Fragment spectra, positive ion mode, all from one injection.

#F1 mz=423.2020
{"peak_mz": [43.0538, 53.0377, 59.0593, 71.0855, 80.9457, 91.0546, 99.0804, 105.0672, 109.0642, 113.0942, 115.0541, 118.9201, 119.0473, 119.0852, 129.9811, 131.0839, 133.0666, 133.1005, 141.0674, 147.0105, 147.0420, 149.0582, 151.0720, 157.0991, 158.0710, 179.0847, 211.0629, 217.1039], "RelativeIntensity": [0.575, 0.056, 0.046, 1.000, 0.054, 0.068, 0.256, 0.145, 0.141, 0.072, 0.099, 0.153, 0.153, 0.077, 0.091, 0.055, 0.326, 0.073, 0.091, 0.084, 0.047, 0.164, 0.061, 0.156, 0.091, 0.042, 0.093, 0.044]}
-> Best ion formula, uncertain: C22H31O8+. A better scan would help confirm this. Elutes at 227 s.
Peak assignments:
  43.0538 C3H7+
  53.0377 C4H5+
  71.0855 C5H11+
  91.0546 C7H7+
  99.0804 C6H11O+
  109.0642 C7H9O+
  115.0541 C9H7+
  119.0852 C9H11+
  133.1005 C10H13+
  179.0847 C14H11+

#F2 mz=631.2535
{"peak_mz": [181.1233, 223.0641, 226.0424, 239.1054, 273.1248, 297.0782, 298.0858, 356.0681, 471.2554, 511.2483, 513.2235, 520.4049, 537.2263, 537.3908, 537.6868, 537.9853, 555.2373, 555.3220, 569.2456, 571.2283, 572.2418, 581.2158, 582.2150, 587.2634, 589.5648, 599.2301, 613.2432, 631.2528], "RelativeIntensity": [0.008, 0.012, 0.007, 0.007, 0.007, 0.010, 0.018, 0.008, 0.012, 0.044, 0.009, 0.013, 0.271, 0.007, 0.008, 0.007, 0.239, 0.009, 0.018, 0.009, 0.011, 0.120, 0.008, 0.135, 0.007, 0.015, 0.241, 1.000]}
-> Losses from the precursor: H2O to 613.2432, CO2 to 587.2634. Candidate ion formulas, none certain: C28H43N2O12S+, score 0.27; C37H35N4O6+, score 0.08. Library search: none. Elutes at 282 s.

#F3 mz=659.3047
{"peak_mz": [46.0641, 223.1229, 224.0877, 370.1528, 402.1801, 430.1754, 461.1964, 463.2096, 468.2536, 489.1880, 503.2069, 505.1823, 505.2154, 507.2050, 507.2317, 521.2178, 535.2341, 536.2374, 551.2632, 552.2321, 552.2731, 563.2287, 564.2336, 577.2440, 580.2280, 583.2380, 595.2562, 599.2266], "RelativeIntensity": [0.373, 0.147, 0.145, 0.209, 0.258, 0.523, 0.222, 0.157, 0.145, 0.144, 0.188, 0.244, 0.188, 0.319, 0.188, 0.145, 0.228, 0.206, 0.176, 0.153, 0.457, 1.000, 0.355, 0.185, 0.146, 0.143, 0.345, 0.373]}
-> C36H43N4O8+; most likely C36H42N4O8 as [M+H]+. No structure assigned. A better scan would help confirm this. Elutes at 289 s.
Peak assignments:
  46.0641 C2H8N+
  223.1229 C15H15N2+
  224.0877 C6H14N3O6+
  370.1528 C23H20N3O2+
  402.1801 C24H24N3O3+
  430.1754 C25H24N3O4+
  461.1964 C28H29O6+
  468.2536 C31H34NO3+
  489.1880 C29H29O7+
  503.2069 C30H31O7+
  505.1823 C29H29O8+
  507.2050 C32H29NO5+•
  507.2317 C35H29N3O+•
  521.2178 C30H33O8+
  535.2341 C31H35O8+
  536.2374 C29H34N3O7+
  552.2321 C29H34N3O8+
  563.2287 C33H31N4O5+ (C3H12O3 lost)
  577.2440 C34H33N4O5+ (C2H10O3 lost)
  580.2280 C35H34NO7+ (CH9N3O lost)
  595.2562 C34H35N4O6+ (C2H8O2 lost)
  599.2266 C33H33N3O8+•
Chance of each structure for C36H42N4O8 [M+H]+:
  CCc1c(C)c2[nH]c1=Cc1[nH]c(c(C(=O)OC)c1C)C(CC(=O)OC)=C1NC(=Cc3[nH]c(c(C(=O)O)c3C)C=2)C(C)C1CCC(=O)OC (0.12)
  something else (0.88)

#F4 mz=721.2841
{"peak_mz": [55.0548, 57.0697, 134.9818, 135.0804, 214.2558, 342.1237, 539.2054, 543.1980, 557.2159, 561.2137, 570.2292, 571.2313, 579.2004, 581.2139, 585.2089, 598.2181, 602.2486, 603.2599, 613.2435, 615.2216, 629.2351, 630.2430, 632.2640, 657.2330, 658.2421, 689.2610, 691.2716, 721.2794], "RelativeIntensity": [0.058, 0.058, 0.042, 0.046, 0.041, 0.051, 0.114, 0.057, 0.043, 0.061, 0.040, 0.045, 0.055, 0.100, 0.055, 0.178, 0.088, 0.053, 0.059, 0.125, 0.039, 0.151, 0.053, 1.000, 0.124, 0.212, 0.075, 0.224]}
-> C38H42N4NaO9+; most likely C38H42N4O9 as [M+Na]+. No structure assigned. Another ion of the same compound would help confirm this. Elutes at 304 s.
Peak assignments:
  55.0548 C4H7+
  57.0697 C4H9+
  135.0804 C9H11O+
  570.2292 C37H32NO5+
  689.2610 C37H38N4NaO8+ (CH4O lost)
  691.2716 C37H40N4NaO8+ (CH2O lost)
  721.2794 C38H42N4NaO9+ (precursor)

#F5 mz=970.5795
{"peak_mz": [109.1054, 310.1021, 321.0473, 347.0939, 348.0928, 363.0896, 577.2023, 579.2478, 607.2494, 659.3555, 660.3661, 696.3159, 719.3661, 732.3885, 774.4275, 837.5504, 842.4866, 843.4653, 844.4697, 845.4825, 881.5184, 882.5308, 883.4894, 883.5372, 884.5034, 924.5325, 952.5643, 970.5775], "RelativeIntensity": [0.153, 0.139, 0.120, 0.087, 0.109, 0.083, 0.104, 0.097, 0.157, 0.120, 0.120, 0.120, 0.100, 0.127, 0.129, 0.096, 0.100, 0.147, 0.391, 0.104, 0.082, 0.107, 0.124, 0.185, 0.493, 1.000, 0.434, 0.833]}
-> Losses from the precursor: H2O to 952.5643, C2H6O to 924.5325. Formula: undetermined. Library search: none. Elutes at 300 s.

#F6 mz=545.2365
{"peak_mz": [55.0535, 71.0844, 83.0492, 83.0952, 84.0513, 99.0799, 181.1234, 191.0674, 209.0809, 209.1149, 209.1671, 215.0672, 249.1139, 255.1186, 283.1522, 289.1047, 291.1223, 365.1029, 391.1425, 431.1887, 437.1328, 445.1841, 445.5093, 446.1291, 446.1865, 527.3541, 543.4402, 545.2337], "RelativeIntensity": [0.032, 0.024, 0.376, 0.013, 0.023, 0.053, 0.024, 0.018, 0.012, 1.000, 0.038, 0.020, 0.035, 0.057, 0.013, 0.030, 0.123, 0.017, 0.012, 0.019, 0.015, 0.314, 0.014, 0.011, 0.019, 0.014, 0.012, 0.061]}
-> [M+Na]+ of C27H38O10, probably Neohelmanthicin C, CC=C(C)C(=O)OC(c1cc(OC)c2c(c1)OCO2)C(C)OC(=O)C(C)(O)C(C)OC(=O)CCCCC. Elutes at 228 s.
Peak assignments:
  83.0492 C5H7O+ (*C(=O)C(C)=CC)
  99.0799 C6H11O+ (*C(=O)CCCCC)
  209.1149 C10H18NaO3+
  255.1186 C11H20NaO5+
  291.1223 C16H19O5+ (*C(C)C(OC(=O)C(C)=CC)c1cc(OC)c2c(c1)OCO2)
  545.2337 C27H38NaO10+ (precursor)
Chance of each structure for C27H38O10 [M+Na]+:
  Neohelmanthicin C, CC=C(C)C(=O)OC(c1cc(OC)c2c(c1)OCO2)C(C)OC(=O)C(C)(O)C(C)OC(=O)CCCCC (0.72)
  something else (0.28)

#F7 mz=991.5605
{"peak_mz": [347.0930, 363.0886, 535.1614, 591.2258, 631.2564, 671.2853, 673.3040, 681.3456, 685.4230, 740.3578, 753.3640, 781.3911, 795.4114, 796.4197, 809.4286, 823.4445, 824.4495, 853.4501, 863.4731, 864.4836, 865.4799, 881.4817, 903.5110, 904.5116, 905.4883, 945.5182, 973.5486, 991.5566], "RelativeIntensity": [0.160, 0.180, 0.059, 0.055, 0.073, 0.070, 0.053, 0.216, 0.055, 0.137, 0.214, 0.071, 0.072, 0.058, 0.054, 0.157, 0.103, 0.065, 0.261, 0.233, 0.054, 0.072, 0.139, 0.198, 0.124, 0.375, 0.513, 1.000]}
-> Losses from the precursor: H2O to 973.5486, C2H6O to 945.5182. Formula: undetermined. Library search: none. Elutes at 246 s.

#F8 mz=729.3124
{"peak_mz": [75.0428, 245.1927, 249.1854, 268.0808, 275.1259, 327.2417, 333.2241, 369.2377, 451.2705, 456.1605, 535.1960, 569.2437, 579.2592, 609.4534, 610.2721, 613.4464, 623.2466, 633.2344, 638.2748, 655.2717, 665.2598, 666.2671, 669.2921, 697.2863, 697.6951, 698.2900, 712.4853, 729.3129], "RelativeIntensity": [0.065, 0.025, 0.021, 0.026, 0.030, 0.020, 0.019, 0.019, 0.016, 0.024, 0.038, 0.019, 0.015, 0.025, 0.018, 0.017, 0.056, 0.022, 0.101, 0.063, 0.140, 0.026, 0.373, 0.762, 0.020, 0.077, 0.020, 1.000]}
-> Best ion formula, uncertain: C39H45N4O10+. Elutes at 301 s.
Peak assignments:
  638.2748 C38H40NO8+ (CH5N3O2 lost)
  655.2717 C36H39N4O8+ (C3H6O2 lost)
  665.2598 C37H37N4O8+ (C2H8O2 lost)
  669.2921 C37H41N4O8+ (C2H4O2 lost)
  697.2863 C38H41N4O9+ (CH4O lost)
  729.3129 C39H45N4O10+ (precursor)
Chance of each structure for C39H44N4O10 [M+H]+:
  COCC1=C(C)C2=CC3=C(O)C(C)(C)C(=CC4=NC(=CC5=NC(=CC1=N2)C(CC(=O)OC)=C5CCC(=O)OC)C(CCC(=O)OC)=C4CC(=O)OC)N3 (0.11)
  COCC1=C(C)C2=NC1=CC1=NC(=CC3=NC(=CC4=C(O)C(C)(C)C(=C2)N4)C(CC(=O)OC)=C3CCC(=O)OC)C(CCC(=O)OC)=C1CC(=O)OC (0.10)
  COC(=O)CCC1c2nc(cc3[nH]c(cc4[nH]c(cc5nc(c2CC(=O)OC)C(C(=O)OC)=C5C)c(CC(=O)OC)c4C)c(CC(=O)OC)c3C)C1C (in silico) (0.06)
  something else (0.73)

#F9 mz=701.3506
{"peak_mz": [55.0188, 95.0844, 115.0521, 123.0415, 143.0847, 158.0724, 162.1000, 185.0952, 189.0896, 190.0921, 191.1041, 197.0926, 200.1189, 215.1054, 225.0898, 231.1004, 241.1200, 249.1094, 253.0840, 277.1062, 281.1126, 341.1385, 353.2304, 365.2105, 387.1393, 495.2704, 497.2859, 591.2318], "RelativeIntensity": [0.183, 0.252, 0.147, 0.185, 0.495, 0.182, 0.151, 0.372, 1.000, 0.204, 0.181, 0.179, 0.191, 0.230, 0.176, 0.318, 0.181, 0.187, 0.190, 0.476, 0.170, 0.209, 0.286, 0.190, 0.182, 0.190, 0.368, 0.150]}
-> Best ion formula, uncertain: C36H54NaO12+. A better scan would help confirm this. Elutes at 295 s.
Peak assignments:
  55.0188 C3H3O+
  95.0844 C7H11+
  123.0415 C5H8NaO2+
  143.0847 C11H11+
  158.0724 C11H10O+•
  185.0952 C13H13O+
  191.1041 C10H16NaO2+
  197.0926 C12H14NaO+
  200.1189 C14H16O+•
  241.1200 C14H18NaO2+
  249.1094 C12H18NaO4+
  281.1126 C16H18NaO3+
  341.1385 C20H21O5+
  387.1393 C19H24NaO7+

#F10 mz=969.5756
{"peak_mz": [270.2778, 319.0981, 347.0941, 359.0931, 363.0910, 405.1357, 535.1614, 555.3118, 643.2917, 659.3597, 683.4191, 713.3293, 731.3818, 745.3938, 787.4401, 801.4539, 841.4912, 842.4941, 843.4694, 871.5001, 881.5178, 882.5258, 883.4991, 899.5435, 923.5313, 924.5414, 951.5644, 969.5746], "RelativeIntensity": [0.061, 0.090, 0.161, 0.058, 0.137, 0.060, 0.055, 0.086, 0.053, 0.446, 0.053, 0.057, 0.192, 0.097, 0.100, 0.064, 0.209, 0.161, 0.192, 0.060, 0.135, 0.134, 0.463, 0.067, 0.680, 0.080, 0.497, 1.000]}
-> Losses from the precursor: H2O to 951.5644, C2H6O to 923.5313. Formula: undetermined. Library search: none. Elutes at 295 s.

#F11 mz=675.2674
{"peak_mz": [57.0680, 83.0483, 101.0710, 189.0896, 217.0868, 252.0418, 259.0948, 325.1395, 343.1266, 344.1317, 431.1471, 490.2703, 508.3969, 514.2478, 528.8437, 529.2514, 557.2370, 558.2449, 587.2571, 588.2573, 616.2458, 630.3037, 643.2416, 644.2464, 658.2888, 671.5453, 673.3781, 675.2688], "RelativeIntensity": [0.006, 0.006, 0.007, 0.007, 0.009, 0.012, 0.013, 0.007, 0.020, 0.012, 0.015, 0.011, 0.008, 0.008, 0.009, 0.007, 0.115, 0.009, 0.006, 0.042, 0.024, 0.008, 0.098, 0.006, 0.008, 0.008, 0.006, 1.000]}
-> Losses from the precursor: CH4O to 643.2416. Fragments with one fitting formula: 101.0710 C4H9N2O+. Formula: undetermined. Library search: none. Elutes at 263 s.

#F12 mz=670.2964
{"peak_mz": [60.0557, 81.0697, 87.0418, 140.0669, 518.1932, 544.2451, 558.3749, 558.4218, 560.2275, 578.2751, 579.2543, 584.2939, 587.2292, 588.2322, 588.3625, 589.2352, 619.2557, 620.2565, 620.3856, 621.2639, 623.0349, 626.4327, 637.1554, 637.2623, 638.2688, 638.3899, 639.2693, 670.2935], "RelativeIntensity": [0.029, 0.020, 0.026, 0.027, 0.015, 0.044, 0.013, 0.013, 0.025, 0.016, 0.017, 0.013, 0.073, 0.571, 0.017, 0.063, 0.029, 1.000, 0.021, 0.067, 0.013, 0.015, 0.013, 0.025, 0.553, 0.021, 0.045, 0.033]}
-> Best ion formula, uncertain: C37H41N4O8+. The selected precursor is its M+1 isotope peak. Elutes at 290 s.

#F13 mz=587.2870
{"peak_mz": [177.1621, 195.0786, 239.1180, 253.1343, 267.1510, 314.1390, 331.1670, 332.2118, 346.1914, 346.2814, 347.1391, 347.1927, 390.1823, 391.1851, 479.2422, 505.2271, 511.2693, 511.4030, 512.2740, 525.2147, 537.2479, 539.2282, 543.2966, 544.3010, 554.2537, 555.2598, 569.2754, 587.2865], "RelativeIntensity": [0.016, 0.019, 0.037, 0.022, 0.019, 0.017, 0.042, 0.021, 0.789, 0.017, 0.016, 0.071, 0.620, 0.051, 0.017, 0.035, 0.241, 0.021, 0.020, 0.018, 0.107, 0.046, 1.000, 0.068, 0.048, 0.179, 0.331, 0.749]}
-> C33H39N4O6+; most likely C33H38N4O6 as [M+H]+. No structure assigned. Elutes at 239 s.
Peak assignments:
  346.1914 C22H24N3O+
  511.2693 C31H35N4O3+ (C2H4O3 lost)
  537.2479 C32H33N4O4+ (CH6O2 lost)
  539.2282 C31H31N4O5+ (C2H8O lost)
  543.2966 C32H39N4O4+ (CO2 lost)
  555.2598 C32H35N4O5+ (CH4O lost)
  569.2754 C33H37N4O5+ (H2O lost)
  587.2865 C33H39N4O6+ (precursor)

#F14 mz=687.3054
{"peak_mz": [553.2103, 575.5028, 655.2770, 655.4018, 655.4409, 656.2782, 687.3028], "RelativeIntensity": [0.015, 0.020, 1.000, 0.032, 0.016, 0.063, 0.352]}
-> Best ion formula, uncertain: C37H43N4O9+. A better scan would help confirm this. Elutes at 276 s.
Peak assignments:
  655.2770 C36H39N4O8+ (CH4O lost)
  687.3028 C37H43N4O9+ (precursor)

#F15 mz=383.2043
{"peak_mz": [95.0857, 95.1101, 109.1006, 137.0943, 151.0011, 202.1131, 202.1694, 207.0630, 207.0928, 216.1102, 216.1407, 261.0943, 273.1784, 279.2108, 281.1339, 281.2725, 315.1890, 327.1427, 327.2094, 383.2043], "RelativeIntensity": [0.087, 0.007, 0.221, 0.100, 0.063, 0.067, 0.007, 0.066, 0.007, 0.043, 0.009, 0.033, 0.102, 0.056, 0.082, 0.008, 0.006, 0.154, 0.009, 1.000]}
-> Tentatively Tributyl citrate, CCCCOC(=O)CC(O)(CC(=O)OCCCC)C(=O)OCCCC or a related isomer (C18H32O7, [M+Na]+). Likely class: Carboxylic acids and derivatives. Elutes at 213 s.
Peak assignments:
  95.0857 C7H11+
  109.1006 C8H13+
  137.0943 C7H14NaO+
  151.0011 C5H4NaO4+
  207.0630 C9H12NaO4+
  261.0943 C9H18NaO7+
  281.1339 C13H22NaO5+
  327.1427 C14H24NaO7+ (C4H8 lost)
  383.2043 C18H32NaO7+ (precursor)
Chance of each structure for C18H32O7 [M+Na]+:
  Tributyl citrate, CCCCOC(=O)CC(O)(CC(=O)OCCCC)C(=O)OCCCC (0.47)
  something else (0.53)

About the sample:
Organism: Thapsia garganica
Preparation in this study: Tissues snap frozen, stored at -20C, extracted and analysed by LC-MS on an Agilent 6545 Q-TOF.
Data set: Thapsia Chemical Defense
